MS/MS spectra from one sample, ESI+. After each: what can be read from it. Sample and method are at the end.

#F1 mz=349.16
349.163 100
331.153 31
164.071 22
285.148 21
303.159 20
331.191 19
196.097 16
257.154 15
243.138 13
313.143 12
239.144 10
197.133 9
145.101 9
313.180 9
Likely calcium adduct ion: CaC14H31NO4S+. Eluted at 382 s.

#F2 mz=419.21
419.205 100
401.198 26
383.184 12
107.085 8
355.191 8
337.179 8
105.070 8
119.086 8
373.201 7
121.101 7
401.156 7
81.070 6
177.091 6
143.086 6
By mass alone: 143.086 C11H11+, 121.101 C9H13+, 119.086 C9H11+, 107.085 C8H11+, 105.070 C8H9+, 81.070 C6H9+. Eluted at 402 s.

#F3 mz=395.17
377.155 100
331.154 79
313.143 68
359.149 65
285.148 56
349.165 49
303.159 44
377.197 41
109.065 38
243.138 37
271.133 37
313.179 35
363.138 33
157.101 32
By mass alone: 157.101 C12H13+, 109.065 C7H9O+. Eluted at 374 s.

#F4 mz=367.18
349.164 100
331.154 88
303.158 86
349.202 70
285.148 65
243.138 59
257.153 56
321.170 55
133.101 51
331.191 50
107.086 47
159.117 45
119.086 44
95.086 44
Likely calcium adduct ion: CaC18H31O5+. Eluted at 386 s.

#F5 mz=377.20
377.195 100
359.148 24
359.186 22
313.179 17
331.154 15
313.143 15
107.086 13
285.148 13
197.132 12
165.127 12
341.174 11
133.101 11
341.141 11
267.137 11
Likely calcium adduct ion: CaC17H36NO3Cl+. Eluted at 396 s.

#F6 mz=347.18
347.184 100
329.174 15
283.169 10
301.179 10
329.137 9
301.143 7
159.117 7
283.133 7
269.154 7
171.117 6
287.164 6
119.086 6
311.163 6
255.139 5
Likely calcium adduct ion: CaC15H33NO3S+. Eluted at 393 s.

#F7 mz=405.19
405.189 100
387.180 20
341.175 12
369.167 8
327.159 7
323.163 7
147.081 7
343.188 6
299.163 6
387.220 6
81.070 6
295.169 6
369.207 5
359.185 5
By mass alone: 81.070 C6H9+. Eluted at 403 s.

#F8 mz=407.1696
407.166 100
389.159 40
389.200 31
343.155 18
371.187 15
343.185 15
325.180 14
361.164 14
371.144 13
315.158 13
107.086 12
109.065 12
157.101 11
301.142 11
By mass alone: 157.101 C12H13+, 109.065 C7H9O+, 107.086 C8H11+. Eluted at 381 s.

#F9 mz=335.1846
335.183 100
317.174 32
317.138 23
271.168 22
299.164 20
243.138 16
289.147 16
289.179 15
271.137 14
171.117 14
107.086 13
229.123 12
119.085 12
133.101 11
By mass alone: 171.117 C13H15+, 133.101 C10H13+, 119.085 C9H11+, 107.086 C8H11+. Eluted at 407 s.

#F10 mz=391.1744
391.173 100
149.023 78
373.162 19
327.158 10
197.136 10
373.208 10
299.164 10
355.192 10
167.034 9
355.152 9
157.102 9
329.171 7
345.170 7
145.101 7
By mass alone: 157.102 C12H13+, 145.101 C11H13+. Eluted at 383 s.

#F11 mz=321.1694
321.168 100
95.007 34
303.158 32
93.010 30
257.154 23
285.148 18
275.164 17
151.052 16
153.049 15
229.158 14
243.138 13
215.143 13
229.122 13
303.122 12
Unassigned. Eluted at 381 s.

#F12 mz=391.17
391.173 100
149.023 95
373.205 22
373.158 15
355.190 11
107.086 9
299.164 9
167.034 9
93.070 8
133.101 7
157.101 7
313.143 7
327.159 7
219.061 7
Likely calcium adduct ion: CaC16H33NO5S+. Eluted at 403 s.

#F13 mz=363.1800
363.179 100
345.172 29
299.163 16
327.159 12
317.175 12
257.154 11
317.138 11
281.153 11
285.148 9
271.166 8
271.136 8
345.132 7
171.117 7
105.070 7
By mass alone: 171.117 C13H15+, 105.070 C8H9+. Eluted at 386 s.

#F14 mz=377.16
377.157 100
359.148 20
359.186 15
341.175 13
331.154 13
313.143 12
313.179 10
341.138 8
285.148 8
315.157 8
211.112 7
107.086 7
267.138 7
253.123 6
By mass alone: 107.086 C8H11+. Eluted at 370 s.

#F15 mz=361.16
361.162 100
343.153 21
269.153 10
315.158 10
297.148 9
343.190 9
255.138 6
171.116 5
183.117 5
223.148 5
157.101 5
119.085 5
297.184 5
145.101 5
By mass alone: 171.116 C13H15+, 157.101 C12H13+, 145.101 C11H13+, 119.085 C9H11+. Eluted at 391 s.

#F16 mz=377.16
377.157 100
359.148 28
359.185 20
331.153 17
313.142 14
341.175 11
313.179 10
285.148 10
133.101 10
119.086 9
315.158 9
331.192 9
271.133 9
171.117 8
By mass alone: 171.117 C13H15+, 133.101 C10H13+, 119.086 C9H11+. Eluted at 386 s.

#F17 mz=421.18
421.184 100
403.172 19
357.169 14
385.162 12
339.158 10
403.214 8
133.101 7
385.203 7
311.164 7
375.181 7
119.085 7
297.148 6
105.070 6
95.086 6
By mass alone: 133.101 C10H13+, 119.085 C9H11+, 105.070 C8H9+, 95.086 C7H11+. Eluted at 371 s.

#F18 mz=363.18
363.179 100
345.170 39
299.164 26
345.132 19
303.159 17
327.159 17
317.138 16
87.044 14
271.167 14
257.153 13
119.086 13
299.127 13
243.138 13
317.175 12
By mass alone: 119.086 C9H11+, 87.044 C4H7O2+. Eluted at 374 s.

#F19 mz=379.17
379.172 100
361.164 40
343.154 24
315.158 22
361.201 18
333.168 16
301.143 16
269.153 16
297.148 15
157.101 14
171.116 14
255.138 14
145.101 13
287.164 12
By mass alone: 171.116 C13H15+, 157.101 C12H13+, 145.101 C11H13+. Eluted at 396 s.

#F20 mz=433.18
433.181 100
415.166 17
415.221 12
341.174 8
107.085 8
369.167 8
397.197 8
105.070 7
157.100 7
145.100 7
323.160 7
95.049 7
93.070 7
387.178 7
By mass alone: 107.085 C8H11+, 105.070 C8H9+, 93.070 C7H9+. Eluted at 386 s.

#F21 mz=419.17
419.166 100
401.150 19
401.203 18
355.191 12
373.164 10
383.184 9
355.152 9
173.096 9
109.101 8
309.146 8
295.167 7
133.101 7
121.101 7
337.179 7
By mass alone: 133.101 C10H13+, 121.101 C9H13+, 109.101 C8H13+. Eluted at 388 s.

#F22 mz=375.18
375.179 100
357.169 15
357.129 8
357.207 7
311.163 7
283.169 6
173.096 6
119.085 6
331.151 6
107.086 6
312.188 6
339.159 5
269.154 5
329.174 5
By mass alone: 119.085 C9H11+, 107.086 C8H11+. Eluted at 387 s.

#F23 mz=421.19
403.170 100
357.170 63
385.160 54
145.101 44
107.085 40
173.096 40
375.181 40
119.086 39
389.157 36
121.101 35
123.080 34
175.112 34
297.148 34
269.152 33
By mass alone: 145.101 C11H13+, 123.080 C8H11O+, 121.101 C9H13+, 119.086 C9H11+, 107.085 C8H11+. Eluted at 389 s.

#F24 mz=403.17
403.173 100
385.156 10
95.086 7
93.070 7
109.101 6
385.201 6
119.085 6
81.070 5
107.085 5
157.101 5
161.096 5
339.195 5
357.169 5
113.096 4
By mass alone: 157.101 C12H13+, 119.085 C9H11+, 113.096 C7H13O+, 109.101 C8H13+, 107.085 C8H11+, 95.086 C7H11+, 93.070 C7H9+, 81.070 C6H9+. Eluted at 393 s.

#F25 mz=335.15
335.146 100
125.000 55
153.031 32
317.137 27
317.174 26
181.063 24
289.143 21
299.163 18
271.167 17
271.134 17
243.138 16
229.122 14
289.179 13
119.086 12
By mass alone: 119.086 C9H11+. Eluted at 375 s.

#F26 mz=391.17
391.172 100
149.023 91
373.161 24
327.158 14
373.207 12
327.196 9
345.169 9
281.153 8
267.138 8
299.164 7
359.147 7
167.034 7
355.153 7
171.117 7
Likely calcium adduct ion: CaC16H33NO5S+. Eluted at 391 s.

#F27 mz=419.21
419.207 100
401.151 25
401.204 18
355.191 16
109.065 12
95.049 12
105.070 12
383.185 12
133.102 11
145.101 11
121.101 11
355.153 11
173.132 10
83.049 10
By mass alone: 173.132 C13H17+, 145.101 C11H13+, 133.102 C10H13+, 121.101 C9H13+, 109.065 C7H9O+, 105.070 C8H9+, 95.049 C6H7O+, 83.049 C5H7O+. Eluted at 388 s.

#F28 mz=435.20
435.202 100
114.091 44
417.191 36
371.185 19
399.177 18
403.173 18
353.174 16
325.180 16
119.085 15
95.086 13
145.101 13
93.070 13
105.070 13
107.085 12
By mass alone: 145.101 C11H13+, 119.085 C9H11+, 114.091 C6H12NO+, 107.085 C8H11+, 105.070 C8H9+, 95.086 C7H11+, 93.070 C7H9+. Eluted at 392 s.

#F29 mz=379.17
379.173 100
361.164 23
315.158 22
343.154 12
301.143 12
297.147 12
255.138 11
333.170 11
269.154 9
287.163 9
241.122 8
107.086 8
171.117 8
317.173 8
Likely calcium adduct ion: CaC15H33NO5S+. Eluted at 384 s.

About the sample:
Source given for the study: environmental samples
Acquired on: Q Exactive
Sample: material: coral reef seawater dissolved organic matter; extract: PPL solid phase extraction; setting: coral reef
Title: Coral Reef DOM - HRAMP
